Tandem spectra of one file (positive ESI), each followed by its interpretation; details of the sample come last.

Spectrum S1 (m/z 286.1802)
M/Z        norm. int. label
115.9646   6.77
146.0613   18.12
147.0706   15.71
174.0551   11.46      C10H8NO2+
175.0627   100.00     C10H9NO2+•
176.0692   14.56
186.0538   67.77      C11H8NO2+
187.0619   11.91      C11H9NO2+•
188.0682   23.50
195.0948   4.18
201.0801   7.03
202.0888   17.36
284.2949   8.74
286.1800   52.44      C18H24NO2+ (precursor)
Assignment: Ion C18H24NO2+, likely [M+H]+ of C18H23NO2; structure open. Class: Quinolines and derivatives. This scan alone may not settle the call. Estimated probability 0.83. Retention 8.5 min.
Candidates for C18H23NO2 [M+H]+, with the chance of each: 1-hydroxy-2-(non-1-en-1-yl)quinolin-4-one, CCCCCCCC=Cc1cc(=O)c2ccccc2n1O (0.20) | CCCCCCCC=Cc1[nH]c2ccccc2c(=O)c1O (in silico) (0.07) | not listed (0.73)

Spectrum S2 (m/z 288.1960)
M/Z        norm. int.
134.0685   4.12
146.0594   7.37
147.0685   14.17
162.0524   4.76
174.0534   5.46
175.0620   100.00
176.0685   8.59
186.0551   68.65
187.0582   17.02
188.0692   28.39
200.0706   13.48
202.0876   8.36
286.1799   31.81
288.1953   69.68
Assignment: Ion formula C18H26NO2+; adduct and structure open. This scan alone may not settle the call. Retention 8.6 min.

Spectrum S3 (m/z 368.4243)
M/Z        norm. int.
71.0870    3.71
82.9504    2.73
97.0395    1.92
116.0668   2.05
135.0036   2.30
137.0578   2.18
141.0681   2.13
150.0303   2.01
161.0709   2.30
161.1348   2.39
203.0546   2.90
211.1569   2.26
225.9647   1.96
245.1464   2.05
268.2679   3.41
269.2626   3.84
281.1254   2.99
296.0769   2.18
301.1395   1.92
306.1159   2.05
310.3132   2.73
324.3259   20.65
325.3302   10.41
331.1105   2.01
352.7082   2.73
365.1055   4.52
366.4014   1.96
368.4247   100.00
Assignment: Best ion formula, uncertain: C25H54N+. Retention 8.7 min.

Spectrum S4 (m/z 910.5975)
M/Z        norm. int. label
84.0452    4.27       C4H6NO+
162.0766   62.74      C6H12NO4+
163.0784   4.13
239.2356   6.04       C16H31O+
313.2763   9.77
339.2899   7.61       C21H39O3+
577.5192   100.00     C37H69O4+
578.5233   37.33
579.5268   8.74
910.5929   4.39       C46H89NO14P+ (precursor)
Assignment: Best ion formula, uncertain: C46H89NO14P+. Estimated probability 0.58. Retention 8.7 min.

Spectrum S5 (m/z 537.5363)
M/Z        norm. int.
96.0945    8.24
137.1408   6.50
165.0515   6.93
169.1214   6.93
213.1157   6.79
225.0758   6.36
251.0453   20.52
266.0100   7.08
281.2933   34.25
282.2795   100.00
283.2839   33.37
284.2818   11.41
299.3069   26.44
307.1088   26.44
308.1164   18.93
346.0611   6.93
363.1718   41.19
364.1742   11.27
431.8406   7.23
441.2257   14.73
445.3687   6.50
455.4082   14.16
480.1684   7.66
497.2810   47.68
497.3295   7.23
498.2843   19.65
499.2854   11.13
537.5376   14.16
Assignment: Best ion formula, uncertain: C34H69N2O2+. The call may need more than this one scan. Some main peaks are unassigned, so the spectrum may be mixed. Retention 8.8 min.

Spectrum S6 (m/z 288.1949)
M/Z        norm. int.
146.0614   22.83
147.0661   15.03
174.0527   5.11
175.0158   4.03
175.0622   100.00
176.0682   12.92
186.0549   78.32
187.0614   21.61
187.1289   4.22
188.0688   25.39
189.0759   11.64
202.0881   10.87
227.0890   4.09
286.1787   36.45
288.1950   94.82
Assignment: Best ion formula, uncertain: C18H26NO2+. This scan alone may not settle the call. Retention 9.0 min.

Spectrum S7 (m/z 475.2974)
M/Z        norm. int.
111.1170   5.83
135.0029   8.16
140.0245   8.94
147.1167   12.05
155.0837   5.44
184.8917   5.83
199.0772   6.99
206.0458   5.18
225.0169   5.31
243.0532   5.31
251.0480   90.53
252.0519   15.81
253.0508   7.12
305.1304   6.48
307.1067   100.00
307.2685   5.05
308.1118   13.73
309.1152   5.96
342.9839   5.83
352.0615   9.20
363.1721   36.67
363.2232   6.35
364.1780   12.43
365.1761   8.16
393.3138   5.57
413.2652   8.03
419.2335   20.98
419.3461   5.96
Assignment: Best ion formula, uncertain: C28H44O4P+. This scan alone may not settle the call. Retention 9.1 min.

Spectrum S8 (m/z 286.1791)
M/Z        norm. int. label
93.0569    5.05
118.0663   4.96
124.0455   5.34
134.0627   7.09
143.0398   5.05
146.0584   17.40
146.0915   5.54
147.0670   22.94      C9H9NO+•
147.1149   5.25
149.0156   6.02
149.1074   5.34
161.0988   5.34
174.0564   18.57
175.0625   70.07      C10H9NO2+•
176.0673   23.62
184.0747   6.32       C12H10NO+
186.0542   100.00     C11H8NO2+
187.0559   19.82
188.0697   42.38      C11H10NO2+
189.0775   12.83      C11H11NO2+•
200.0697   12.24      C12H10NO2+
202.0827   14.38
214.0841   5.25
216.1064   7.48
240.2361   6.22
242.2473   7.19
284.2966   10.60
286.1785   52.00      C18H24NO2+ (precursor)
Assignment: Ion C18H24NO2+, likely [M+H]+ of C18H23NO2; structure open. Estimated probability 0.86. Retention 9.7 min.
Candidates for C18H23NO2 [M+H]+, with the chance of each: 1-hydroxy-2-(non-1-en-1-yl)quinolin-4-one, CCCCCCCC=Cc1cc(=O)c2ccccc2n1O (0.31) | 1-hydroxy-2-[(E)-non-2-enyl]quinolin-4-one, CCCCCCC=CCc1cc(=O)c2ccccc2n1O (0.04) | not listed (0.65)

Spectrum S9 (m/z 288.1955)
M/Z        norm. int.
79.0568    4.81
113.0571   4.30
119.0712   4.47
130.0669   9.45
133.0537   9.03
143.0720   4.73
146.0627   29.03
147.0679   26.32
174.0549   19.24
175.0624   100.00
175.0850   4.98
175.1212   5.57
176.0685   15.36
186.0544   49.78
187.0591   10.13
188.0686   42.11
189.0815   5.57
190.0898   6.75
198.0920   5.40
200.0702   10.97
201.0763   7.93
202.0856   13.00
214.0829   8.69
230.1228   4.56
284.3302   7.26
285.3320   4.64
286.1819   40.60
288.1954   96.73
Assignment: Ion formula C18H26NO2+; adduct and structure open. This scan alone may not settle the call. Retention 9.7 min.

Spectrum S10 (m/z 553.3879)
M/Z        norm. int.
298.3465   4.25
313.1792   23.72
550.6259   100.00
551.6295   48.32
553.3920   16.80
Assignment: Best ion formula, uncertain: C30H58NaO5S+. This scan alone may not settle the call. Some main peaks are unassigned, so the spectrum may be mixed. Retention 10.1 min.

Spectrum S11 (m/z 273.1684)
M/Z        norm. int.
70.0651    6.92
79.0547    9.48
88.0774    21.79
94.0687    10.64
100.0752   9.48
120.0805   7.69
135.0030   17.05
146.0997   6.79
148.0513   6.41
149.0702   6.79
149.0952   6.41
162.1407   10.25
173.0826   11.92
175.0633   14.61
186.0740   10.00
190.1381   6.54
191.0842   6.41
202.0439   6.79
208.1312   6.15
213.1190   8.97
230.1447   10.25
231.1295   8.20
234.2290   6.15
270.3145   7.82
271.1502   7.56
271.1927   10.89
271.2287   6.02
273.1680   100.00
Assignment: Fragments with one fitting formula: 120.0805 C8H10N+, 79.0547 C6H7+, 70.0651 C4H8N+. Possible markers: 120.0805 (phenylalanine immonium), 70.0651 (proline immonium). Retention 10.6 min.

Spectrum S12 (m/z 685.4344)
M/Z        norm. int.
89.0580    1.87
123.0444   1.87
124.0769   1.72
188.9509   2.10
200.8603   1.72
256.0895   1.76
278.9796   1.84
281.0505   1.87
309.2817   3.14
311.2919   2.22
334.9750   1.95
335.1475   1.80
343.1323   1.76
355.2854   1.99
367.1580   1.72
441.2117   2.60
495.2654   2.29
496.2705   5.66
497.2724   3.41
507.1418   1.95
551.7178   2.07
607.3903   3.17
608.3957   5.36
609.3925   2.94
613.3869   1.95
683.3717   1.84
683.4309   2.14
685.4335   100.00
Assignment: Best ion formula, uncertain: C42H63NaO4P+. Another ion of the same compound would help confirm this. Retention 10.7 min.

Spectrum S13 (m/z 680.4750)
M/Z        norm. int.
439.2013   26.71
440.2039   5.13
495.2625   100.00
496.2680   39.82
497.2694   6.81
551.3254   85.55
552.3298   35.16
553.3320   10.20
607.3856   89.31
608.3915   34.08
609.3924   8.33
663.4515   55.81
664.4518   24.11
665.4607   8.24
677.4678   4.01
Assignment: Best ion formula, uncertain: C42H67NO4P+. Retention 10.8 min.

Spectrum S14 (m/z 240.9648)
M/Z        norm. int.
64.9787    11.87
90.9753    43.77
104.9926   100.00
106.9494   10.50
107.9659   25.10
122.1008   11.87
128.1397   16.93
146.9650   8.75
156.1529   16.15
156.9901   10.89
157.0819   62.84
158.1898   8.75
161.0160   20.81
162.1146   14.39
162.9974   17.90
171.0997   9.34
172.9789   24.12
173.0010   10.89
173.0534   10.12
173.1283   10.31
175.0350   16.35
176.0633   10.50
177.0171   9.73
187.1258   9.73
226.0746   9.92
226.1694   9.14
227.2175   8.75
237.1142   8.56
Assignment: Unassigned. Retention 11.6 min.

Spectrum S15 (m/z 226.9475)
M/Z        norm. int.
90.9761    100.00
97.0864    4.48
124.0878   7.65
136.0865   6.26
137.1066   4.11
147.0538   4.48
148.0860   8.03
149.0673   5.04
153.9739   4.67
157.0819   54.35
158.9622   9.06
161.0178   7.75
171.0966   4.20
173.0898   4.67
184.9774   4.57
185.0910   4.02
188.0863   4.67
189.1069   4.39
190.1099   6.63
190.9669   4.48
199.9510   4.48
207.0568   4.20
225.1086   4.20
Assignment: Not annotated. Retention 11.8 min.

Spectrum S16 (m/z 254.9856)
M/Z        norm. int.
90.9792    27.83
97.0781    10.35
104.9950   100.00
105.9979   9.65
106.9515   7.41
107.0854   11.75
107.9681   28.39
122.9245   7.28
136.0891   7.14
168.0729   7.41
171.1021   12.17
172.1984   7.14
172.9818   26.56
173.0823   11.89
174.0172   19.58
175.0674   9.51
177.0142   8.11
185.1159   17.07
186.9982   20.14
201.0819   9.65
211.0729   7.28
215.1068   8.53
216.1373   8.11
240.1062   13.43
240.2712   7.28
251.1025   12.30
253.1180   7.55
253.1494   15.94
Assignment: No annotation. Retention 12.3 min.

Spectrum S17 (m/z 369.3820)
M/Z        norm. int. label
86.0967    4.77       C5H12N+
324.3246   100.00     C21H42NO+
325.3279   19.21
326.3306   5.81
369.3829   9.70       C23H49N2O+ (precursor)
Assignment: [M+H]+ of C23H48N2O; probably Stearamidopropyl dimethylamine, CCCCCCCCCCCCCCCCCC(=O)NCCCN(C)C or a near isomer. Estimated probability 0.72. Retention 12.5 min.
Candidates for C23H48N2O [M+H]+, with the chance of each: Stearamidopropyl dimethylamine, CCCCCCCCCCCCCCCCCC(=O)NCCCN(C)C (0.72) | not listed (0.28)

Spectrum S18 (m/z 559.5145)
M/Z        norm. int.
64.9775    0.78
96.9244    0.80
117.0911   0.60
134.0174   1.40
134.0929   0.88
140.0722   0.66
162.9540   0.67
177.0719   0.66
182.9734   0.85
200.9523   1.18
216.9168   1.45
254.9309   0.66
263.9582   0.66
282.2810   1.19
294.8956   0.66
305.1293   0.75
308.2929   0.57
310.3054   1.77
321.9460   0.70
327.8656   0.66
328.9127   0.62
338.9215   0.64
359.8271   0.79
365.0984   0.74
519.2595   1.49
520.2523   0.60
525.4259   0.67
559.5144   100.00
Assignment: Ion formula C34H68N2NaO2+; adduct and structure open. Another ion of the same compound would help confirm this. Retention 12.5 min.

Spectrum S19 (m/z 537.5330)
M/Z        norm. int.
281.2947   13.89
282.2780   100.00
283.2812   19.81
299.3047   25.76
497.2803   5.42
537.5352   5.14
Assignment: Formula candidates: C34H69N2O2+ (score 0.29, explains 48%). Retention 12.5 min.

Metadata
Species: Pseudomonas aeruginosa
MS platform: maXis
Study design: Example dataset for a feature-based molecular networking protocol for metabolite annotation, using LC-MS/MS data from Pseudomonas aeruginosa PA14.
This injection: strain: PA14; method: Bruker maXis LC-MS/MS
Study: MIMB Feature Based Molecular Networking for Metabolite Annotation Sample Data
Tags: Pseudomonas aeruginosa
MassIVE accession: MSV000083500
